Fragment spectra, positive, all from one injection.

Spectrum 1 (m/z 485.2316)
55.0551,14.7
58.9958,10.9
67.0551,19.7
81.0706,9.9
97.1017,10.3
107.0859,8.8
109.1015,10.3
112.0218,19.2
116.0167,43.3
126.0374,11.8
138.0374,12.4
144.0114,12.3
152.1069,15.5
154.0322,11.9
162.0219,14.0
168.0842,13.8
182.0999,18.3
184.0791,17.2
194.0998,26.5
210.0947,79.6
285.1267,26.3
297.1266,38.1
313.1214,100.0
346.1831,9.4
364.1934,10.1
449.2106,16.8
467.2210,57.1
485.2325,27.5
Neutral losses: 2 H2O to 449.2106. Small ions: 152.1069 C9H14NO+, 109.1015 C8H13+, 107.0859 C8H11+, 97.1017 C7H13+. No confident formula. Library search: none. CE 27.5.

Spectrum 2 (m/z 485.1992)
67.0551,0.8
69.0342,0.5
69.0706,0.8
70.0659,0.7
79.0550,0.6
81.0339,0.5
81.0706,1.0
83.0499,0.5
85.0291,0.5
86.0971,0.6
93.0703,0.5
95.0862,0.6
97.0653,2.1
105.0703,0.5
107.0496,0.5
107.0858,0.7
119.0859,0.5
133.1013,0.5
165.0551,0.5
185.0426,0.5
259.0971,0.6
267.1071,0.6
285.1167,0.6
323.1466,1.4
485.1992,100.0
Neutral losses: C6H10O5 to 323.1466. Small ions: 133.1013 C10H13+, 119.0859 C9H11+, 107.0858 C8H11+, 107.0496 C7H7O+, 105.0703 C8H9+, 97.0653 C6H9O+, 95.0862 C7H11+, 93.0703 C7H9+, 86.0971 C5H12N+, 85.0291 C4H5O2+, 81.0706 C6H9+, 81.0339 C5H5O+. Possible markers: 86.0971 (leucine or isoleucine immonium). No confident formula. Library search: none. CE 27.5.

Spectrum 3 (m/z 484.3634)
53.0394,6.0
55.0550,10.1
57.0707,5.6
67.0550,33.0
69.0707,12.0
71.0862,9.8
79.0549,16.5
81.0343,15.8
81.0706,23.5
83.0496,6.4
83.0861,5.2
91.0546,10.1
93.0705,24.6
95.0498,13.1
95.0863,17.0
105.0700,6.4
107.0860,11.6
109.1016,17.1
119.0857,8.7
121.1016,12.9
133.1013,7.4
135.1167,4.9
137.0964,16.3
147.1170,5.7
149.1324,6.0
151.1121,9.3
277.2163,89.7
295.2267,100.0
Ion C27H50NO6+, likely [M+NH4]+ of C27H46O6; structure open. (p = 0.77). CE 27.5.
Annotated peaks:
  295.2267 C18H31O3+
  277.2163 C18H29O2+
  151.1121 C10H15O+
  149.1324 C11H17+
  147.1170 C11H15+
  137.0964 C9H13O+
  135.1167 C10H15+
  133.1013 C10H13+
  121.1016 C9H13+
  119.0857 C9H11+
  109.1016 C8H13+
  107.0860 C8H11+
  105.0700 C8H9+
  95.0863 C7H11+
  95.0498 C6H7O+
  93.0705 C7H9+
  91.0546 C7H7+
  83.0861 C6H11+
  83.0496 C5H7O+
  81.0706 C6H9+
  81.0343 C5H5O+
  79.0549 C6H7+
  71.0862 C5H11+
  69.0707 C5H9+
  67.0550 C5H7+
  57.0707 C4H9+
  55.0550 C4H7+
  53.0394 C4H5+

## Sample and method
Source given for the study: Hydrangea macrophylla
Acquired on: Q Exactive
Project: Reference metabolome of Hydrangea macrophylla, several tissues, redundant spectra removed
